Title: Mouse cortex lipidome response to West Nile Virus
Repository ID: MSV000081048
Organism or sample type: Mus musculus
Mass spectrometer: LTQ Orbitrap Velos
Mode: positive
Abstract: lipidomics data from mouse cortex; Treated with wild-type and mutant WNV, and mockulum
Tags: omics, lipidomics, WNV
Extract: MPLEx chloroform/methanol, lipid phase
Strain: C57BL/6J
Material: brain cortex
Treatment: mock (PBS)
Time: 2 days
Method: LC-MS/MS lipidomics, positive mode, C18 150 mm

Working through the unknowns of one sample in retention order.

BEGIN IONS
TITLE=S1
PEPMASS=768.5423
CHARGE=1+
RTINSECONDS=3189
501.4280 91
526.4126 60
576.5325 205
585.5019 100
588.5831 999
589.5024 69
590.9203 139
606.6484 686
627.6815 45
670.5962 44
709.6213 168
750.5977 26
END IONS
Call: Tentatively the lipid PE 38:5 (C43H76NO8P, [M+H]+). What was isolated is the M+2 isotope of that ion. Confidence 0.57.

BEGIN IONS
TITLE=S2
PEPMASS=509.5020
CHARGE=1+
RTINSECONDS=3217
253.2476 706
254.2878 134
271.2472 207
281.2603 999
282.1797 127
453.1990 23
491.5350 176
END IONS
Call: Composition C32H65N2O2+; not identified further. A better scan would help confirm this. Much of the strong signal is not assigned to this ion.

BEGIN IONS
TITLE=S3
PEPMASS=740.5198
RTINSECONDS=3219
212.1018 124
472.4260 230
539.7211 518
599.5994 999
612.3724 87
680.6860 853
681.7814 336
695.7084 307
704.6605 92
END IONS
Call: Best ion formula, uncertain: C41H75NO8P+. Much of the strong signal is not assigned to this ion.

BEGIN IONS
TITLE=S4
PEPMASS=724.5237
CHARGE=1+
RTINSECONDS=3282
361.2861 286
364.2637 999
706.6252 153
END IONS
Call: Best ion formula, uncertain: C41H75NO7P+. Confidence 0.83.

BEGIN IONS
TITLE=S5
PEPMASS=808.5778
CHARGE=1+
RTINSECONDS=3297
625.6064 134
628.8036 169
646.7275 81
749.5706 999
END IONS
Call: Tentatively the lipid PC 36:2 (C44H84NO8P, [M+Na]+). A better scan would help confirm this. Confidence 0.66.

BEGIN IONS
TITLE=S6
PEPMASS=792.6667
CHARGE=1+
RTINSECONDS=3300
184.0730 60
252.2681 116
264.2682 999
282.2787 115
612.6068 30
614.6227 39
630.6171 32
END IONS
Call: Tentatively the lipid HexCer 42:2;O2 (C48H91NO8, [M+H-H2O]+). Confidence 0.55.

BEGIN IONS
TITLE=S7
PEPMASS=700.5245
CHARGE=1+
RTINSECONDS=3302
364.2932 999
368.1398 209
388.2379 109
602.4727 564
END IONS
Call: Composition C39H75NO7P+; not identified further. A better scan would help confirm this.

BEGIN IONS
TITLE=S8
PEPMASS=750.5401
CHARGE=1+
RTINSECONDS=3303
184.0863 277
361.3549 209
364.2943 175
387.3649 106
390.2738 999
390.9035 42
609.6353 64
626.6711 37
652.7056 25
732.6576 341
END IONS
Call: Best ion formula, uncertain: C43H77NO7P+.

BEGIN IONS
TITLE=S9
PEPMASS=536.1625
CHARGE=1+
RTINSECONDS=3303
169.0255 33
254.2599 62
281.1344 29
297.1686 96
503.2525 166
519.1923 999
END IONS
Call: Likely siloxane background ion. A better scan would help confirm this. Confidence 0.93.

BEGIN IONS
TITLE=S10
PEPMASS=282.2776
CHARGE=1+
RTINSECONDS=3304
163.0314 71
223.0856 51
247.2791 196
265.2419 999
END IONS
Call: Best ion formula, uncertain: C18H36NO+.

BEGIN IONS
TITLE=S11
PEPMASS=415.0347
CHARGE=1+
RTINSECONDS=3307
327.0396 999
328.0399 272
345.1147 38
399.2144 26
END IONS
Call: Likely inorganic or metal-containing ion. A better scan would help confirm this. Confidence 0.78.

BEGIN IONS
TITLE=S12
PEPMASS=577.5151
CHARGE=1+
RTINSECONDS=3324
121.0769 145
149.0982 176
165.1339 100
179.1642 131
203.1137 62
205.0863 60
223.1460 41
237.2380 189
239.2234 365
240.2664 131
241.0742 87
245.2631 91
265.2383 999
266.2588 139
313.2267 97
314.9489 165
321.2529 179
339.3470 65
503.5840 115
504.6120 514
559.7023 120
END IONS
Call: Composition C37H69O4+; not identified further. A better scan would help confirm this.

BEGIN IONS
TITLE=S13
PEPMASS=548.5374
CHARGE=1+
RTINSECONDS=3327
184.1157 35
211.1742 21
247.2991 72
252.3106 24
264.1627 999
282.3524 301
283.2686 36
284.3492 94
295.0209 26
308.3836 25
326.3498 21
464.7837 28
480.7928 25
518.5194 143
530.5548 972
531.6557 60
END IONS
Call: Composition C36H70NO2+; not identified further. A better scan would help confirm this. Much of the strong signal is not assigned to this ion.

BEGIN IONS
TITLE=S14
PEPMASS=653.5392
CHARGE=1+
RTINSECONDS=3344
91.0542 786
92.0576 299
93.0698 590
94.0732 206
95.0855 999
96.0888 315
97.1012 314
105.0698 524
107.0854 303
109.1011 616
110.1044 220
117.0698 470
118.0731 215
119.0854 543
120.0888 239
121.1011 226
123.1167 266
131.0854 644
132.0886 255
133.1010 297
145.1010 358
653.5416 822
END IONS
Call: Fragments with one fitting formula: 131.0854 C10H11+, 95.0855 C7H11+, 91.0542 C7H7+. Often a marker: 91.0542 (benzyl or tropylium); isomers are possible. Formula: undetermined. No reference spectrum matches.

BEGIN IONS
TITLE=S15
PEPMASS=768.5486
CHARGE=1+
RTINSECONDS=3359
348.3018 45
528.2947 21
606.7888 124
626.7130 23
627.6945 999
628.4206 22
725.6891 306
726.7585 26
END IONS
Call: Best ion formula, uncertain: C41H80NNaO8P+. Much of the strong signal is not assigned to this ion.

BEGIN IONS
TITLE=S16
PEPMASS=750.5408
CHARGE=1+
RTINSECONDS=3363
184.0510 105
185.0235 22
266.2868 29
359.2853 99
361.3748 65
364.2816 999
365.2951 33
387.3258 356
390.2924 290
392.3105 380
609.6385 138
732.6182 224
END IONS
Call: Best ion formula, uncertain: C43H77NO7P+. A better scan would help confirm this.

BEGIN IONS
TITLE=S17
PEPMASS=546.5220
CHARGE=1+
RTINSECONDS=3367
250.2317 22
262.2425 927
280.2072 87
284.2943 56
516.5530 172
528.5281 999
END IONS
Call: Composition C36H68NO2+; not identified further. A better scan would help confirm this. Much of the strong signal is not assigned to this ion.

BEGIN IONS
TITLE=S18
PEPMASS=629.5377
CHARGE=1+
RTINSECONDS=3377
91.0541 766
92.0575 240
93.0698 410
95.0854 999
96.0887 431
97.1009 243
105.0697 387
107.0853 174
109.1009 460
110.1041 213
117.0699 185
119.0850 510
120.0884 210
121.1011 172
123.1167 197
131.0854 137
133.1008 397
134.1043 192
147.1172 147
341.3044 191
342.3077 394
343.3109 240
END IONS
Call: Fragments with one fitting formula: 119.0850 C9H11+, 95.0854 C7H11+, 91.0541 C7H7+. Often a marker: 91.0541 (benzyl or tropylium); isomers are possible. Formula: undetermined. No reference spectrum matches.

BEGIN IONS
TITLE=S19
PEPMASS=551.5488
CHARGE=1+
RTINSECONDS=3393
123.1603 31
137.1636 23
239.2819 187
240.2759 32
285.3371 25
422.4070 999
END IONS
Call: Composition C35H71N2O2+; not identified further. A better scan would help confirm this.

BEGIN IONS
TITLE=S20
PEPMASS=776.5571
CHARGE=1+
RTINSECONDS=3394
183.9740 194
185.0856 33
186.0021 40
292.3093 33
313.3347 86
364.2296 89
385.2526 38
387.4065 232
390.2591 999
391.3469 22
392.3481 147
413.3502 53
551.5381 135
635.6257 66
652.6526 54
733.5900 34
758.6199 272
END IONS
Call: Best ion formula, uncertain: C45H79NO7P+. A better scan would help confirm this.

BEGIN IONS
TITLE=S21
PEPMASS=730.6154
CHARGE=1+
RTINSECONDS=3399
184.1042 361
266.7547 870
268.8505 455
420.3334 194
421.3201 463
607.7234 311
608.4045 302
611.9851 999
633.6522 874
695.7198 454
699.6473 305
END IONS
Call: Composition C42H84NO8+; not identified further. A better scan would help confirm this.

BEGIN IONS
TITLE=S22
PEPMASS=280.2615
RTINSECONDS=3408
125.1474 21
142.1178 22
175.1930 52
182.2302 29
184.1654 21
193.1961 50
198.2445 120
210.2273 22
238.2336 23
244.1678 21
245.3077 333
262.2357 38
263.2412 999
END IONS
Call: Composition C18H34NO+; not identified further. A better scan would help confirm this. Much of the strong signal is not assigned to this ion.
